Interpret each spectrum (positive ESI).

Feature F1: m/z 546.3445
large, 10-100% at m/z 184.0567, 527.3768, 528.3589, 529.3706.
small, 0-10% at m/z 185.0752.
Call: Ion formula probably C28H51NO7P+. What was isolated is the M+2 isotope of that ion. Retention 403 s.

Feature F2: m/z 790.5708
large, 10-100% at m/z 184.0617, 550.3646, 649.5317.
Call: Ion formula probably C46H81NO7P+. This scan alone may not settle the call. Retention 1137 s.

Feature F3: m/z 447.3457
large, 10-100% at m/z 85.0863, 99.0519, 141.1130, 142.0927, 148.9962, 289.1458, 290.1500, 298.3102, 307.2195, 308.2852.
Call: Ion formula probably C28H47O4+. This scan alone may not settle the call. Much of the strong signal is not assigned to this ion. Retention 916 s.

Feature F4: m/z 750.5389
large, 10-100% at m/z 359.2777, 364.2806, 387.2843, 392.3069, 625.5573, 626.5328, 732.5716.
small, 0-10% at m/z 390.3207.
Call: Ion formula C43H77NO7P+; adduct and structure open. This scan alone may not settle the call. Retention 1244 s.

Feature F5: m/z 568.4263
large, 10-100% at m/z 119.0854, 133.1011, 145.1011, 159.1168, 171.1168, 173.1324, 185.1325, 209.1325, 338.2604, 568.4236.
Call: Small ions: 173.1324 C13H17+, 171.1168 C13H15+, 159.1168 C12H15+, 145.1011 C11H13+, 133.1011 C10H13+, 119.0854 C9H11+. Candidate ion formulas, none certain: C36H59NO2P+, score 0.20. Retention 680 s.

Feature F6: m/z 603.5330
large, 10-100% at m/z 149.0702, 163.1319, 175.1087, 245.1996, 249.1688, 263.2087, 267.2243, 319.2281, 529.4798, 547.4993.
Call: Ion formula probably C39H71O4+. Retention 1017 s.

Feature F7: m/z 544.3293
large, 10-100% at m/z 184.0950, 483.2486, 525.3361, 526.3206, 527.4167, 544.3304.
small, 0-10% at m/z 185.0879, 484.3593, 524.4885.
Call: Ion formula probably C28H49NO7P+. What was isolated is the M+2 isotope of that ion. Retention 360 s.

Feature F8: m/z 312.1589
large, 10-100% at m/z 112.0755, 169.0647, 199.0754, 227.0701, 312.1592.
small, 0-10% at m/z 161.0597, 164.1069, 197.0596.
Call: [M+H]+ of C19H21NO3, probably Piperettine, O=C(C=CC=CC=Cc1ccc2c(c1)OCO2)N1CCCCC1. Retention 264 s.
Possible structures for C19H21NO3 [M+H]+ (probability): Piperettine, O=C(C=CC=CC=Cc1ccc2c(c1)OCO2)N1CCCCC1: 0.71; not listed: 0.29
Peak formulas, by exact mass: 312.1592 = precursor; 227.0701 = C14H11O3+ loss of C5H11N; 199.0754 = C13H11O2+; 197.0596 = C13H9O2+; 169.0647 = C12H9O+; 164.1069 = C10H14NO+; 161.0597 = C10H9O2+; 112.0755 = C6H10NO+

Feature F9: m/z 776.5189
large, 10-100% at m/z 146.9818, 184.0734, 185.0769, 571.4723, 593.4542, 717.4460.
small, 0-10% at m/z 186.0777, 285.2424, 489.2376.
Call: A weak lead: PC 34:4, C42H76NO8P, [M+Na]+. Retention 981 s.
Peak formulas, by exact mass: 717.4460 = C39H67NaO8P+ loss of C3H9N; 571.4723 = C37H63O4+; 489.2376 = C25H39NaO6P+; 285.2424 = C17H33O3+; 146.9818 = C2H5NaO4P+

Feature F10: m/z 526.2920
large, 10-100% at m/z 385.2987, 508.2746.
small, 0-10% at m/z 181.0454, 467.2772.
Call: Ion formula C27H45NO7P+; adduct and structure open. This scan alone may not settle the call. Retention 399 s.

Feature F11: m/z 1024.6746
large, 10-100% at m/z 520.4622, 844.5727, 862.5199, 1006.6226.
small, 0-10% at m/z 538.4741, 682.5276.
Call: Ion formula probably C52H98NO18+. This scan alone may not settle the call. Much of the strong signal is not assigned to this ion. Retention 1054 s.

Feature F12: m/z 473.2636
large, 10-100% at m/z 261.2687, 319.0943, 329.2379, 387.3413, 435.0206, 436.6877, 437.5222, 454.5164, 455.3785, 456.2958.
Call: Ion formula probably C26H37N2O6+. This scan alone may not settle the call. Much of the strong signal is not assigned to this ion. Retention 260 s.

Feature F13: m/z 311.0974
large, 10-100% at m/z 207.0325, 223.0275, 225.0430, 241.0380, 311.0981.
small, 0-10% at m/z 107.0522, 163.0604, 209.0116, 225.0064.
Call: Likely siloxane background ion. Retention 492 s.

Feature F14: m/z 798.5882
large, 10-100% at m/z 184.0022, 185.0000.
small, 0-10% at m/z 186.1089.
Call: Ion formula probably C45H83NO8P+. Retention 1172 s.

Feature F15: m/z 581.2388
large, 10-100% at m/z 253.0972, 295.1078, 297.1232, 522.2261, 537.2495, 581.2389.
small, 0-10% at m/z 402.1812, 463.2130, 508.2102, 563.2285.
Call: Likely formula C33H32N4O6 ([M+H]+, ion C33H33N4O6+). Retention 143 s.
Peak formulas, by exact mass: 581.2389 = precursor; 563.2285 = C33H31N4O5+ loss of H2O; 537.2495 = C32H33N4O4+ loss of CO2; 508.2102 = C32H30NO5+ loss of CH3N3O; 463.2130 = C29H27N4O2+; 402.1812 = C24H24N3O3+; 297.1232 = C17H17N2O3+; 295.1078 = C17H15N2O3+; 253.0972 = C15H13N2O2+

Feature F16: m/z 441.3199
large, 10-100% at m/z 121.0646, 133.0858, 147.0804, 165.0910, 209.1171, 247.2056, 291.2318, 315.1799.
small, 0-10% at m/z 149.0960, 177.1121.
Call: Tentatively CCCCCCCCCc1ccc(OCCOCCOCCOCCOCCO)cc1 or a related isomer (C25H44O6, [M+H]+). Retention 412 s.
Possible structures for C25H44O6 [M+H]+ (probability): CCCCCCCCCc1ccc(OCCOCCOCCOCCOCCO)cc1: 0.21; CCCCCCC(C)(C)c1ccc(OCCOCCOCCOCCOCCO)cc1: 0.09; CCC(C)CCC(CC)c1ccc(OCCOCCOCCOCCOCCO)cc1: 0.04; not listed: 0.66
Peak formulas, by exact mass: 315.1799 = C16H27O6+; 291.2318 = C19H31O2+; 247.2056 = C17H27O+; 209.1171 = C12H17O3+; 165.0910 = C10H13O2+; 149.0960 = C10H13O+; 147.0804 = C10H11O+; 121.0646 = C8H9O+

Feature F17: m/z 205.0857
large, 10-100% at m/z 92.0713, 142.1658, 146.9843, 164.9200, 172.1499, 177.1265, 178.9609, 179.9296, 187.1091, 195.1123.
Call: Ion formula probably C12H13O3+. This scan alone may not settle the call. Retention 254 s.

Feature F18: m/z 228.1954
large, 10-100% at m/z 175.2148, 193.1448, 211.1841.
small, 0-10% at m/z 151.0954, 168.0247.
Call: Ion formula probably C13H26NO2+. This scan alone may not settle the call. Much of the strong signal is not assigned to this ion. Retention 618 s.

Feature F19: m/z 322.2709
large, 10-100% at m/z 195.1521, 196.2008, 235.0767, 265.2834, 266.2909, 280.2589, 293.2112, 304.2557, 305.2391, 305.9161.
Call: Ion formula C18H37NNaO2+; adduct and structure open. This ion alone may not settle the call. Retention 537 s.

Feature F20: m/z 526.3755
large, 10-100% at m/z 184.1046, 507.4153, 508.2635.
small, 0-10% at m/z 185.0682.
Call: Ion formula probably C26H55NO7P+. What was isolated is the M+2 isotope of that ion. Retention 539 s.

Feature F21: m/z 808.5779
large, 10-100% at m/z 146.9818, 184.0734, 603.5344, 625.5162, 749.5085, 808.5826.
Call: Ion formula probably C44H84NNaO8P+. Likely class: Glycerophospholipids. Retention 1248 s.
Peak formulas, by exact mass: 808.5826 = precursor; 749.5085 = C41H75NaO8P+ loss of C3H9N; 603.5344 = C39H71O4+; 146.9818 = C2H5NaO4P+

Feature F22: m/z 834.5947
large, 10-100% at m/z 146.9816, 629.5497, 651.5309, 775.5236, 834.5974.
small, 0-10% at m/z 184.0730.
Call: Ion formula probably C46H86NNaO8P+. Retention 1271 s.
Peak formulas, by exact mass: 834.5974 = precursor; 775.5236 = C43H77NaO8P+ loss of C3H9N; 629.5497 = C41H73O4+; 146.9816 = C2H5NaO4P+

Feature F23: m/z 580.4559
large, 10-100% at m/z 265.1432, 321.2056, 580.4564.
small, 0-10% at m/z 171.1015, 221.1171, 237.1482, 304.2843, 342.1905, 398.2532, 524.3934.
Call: Ion formula probably C34H62NO6+. This scan alone may not settle the call. Retention 576 s.
Peak formulas, by exact mass: 580.4564 = precursor; 524.3934 = C30H54NO6+ loss of C4H8; 398.2532 = C21H36NO6+; 342.1905 = C17H28NO6+; 321.2056 = C19H29O4+; 304.2843 = C17H38NO3+; 265.1432 = C15H21O4+; 237.1482 = C14H21O3+; 221.1171 = C13H17O3+; 171.1015 = C9H15O3+

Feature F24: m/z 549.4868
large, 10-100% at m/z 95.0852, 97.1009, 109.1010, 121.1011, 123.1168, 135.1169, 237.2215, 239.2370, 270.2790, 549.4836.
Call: Candidate ion formulas, none certain: C35H65O4+, score 0.87. If C35H65O4+: fragment formulas: 239.2370 C16H31O+, 237.2215 C16H29O+, 135.1169 C10H15+, 123.1168 C9H15+, 121.1011 C9H13+, 109.1010 C8H13+, 97.1009 C7H13+, 95.0852 C7H11+. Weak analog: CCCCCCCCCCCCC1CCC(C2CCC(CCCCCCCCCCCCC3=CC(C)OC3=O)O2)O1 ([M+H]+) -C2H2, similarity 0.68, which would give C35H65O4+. Retention 869 s.

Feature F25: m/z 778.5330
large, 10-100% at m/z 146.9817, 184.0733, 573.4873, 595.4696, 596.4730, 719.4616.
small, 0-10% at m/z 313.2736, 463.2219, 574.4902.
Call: Ion formula probably C42H78NNaO8P+. Likely class: Glycerophospholipids. Retention 1065 s.
Peak formulas, by exact mass: 719.4616 = C39H69NaO8P+ loss of C3H9N; 573.4873 = C37H65O4+; 463.2219 = C23H37NaO6P+; 313.2736 = C19H37O3+; 146.9817 = C2H5NaO4P+

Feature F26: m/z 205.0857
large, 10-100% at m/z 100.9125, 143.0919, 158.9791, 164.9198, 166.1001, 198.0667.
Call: Ion formula probably C12H13O3+. This scan alone may not settle the call. Retention 497 s.

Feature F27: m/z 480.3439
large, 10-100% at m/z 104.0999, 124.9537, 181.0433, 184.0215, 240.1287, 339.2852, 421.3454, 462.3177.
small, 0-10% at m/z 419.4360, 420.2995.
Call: Ion formula C24H51NO6P+; adduct and structure open. This scan alone may not settle the call. Retention 484 s.

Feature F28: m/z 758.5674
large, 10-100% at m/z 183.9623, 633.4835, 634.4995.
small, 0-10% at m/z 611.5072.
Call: Ion formula probably C42H81NO8P+. This scan alone may not settle the call. Retention 1188 s.

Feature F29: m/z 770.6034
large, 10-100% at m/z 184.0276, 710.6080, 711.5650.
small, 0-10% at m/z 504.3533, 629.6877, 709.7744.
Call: Ion formula probably C44H85NO7P+. Retention 1280 s.

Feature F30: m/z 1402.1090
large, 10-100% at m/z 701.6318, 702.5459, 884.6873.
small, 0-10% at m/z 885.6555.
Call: Ion formula probably C78H155N4O12P2+. This ion alone may not settle the call. Much of the strong signal is not assigned to this ion. Retention 968 s.

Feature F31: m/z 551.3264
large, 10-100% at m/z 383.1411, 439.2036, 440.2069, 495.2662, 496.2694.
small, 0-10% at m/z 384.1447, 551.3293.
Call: Likely formula C34H47O4P ([M+H]+, ion C34H48O4P+). Retention 1257 s.
Possible structures for C34H47O4P [M+H]+ (probability): bis(2,4-ditert-butylphenyl) phenyl phosphate, CC(C)(C)c1ccc(OP(=O)(Oc2ccccc2)Oc2ccc(C(C)(C)C)cc2C(C)(C)C)c(C(C)(C)C)c1: 0.28; CC(C)(C)c1ccc(OP(=O)(Oc2ccc(C(C)(C)C)cc2)Oc2ccc(C(C)(C)C)cc2C(C)(C)C)cc1 (in silico): 0.03; not listed: 0.69
Peak formulas, by exact mass: 551.3293 = precursor; 495.2662 = C30H40O4P+ loss of C4H8; 439.2036 = C26H32O4P+; 383.1411 = C22H24O4P+

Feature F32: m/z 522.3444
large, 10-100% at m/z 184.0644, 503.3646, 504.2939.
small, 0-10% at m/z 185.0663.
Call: Ion formula probably C26H51NO7P+. What was isolated is the M+2 isotope of that ion. Retention 402 s.

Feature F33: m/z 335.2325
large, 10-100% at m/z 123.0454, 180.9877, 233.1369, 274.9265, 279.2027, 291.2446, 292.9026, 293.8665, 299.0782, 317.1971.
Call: Ion formula probably C19H31N2O3+. This scan alone may not settle the call. Much of the strong signal is not assigned to this ion. Retention 318 s.

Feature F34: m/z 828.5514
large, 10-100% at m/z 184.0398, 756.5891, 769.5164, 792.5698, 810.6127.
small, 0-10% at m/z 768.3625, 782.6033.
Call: Probably PC 40:9, C48H78NO8P, as [M+H]+. Retention 924 s.
Peak formulas, by exact mass: 769.5164 = C46H74O7P+ loss of C2H5NO; 184.0398 = C11H6NO2+

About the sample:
Organism: Homo sapiens
Extract: modified Folch chloroform/methanol
Method: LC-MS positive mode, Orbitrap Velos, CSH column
Material: plasma
Dataset: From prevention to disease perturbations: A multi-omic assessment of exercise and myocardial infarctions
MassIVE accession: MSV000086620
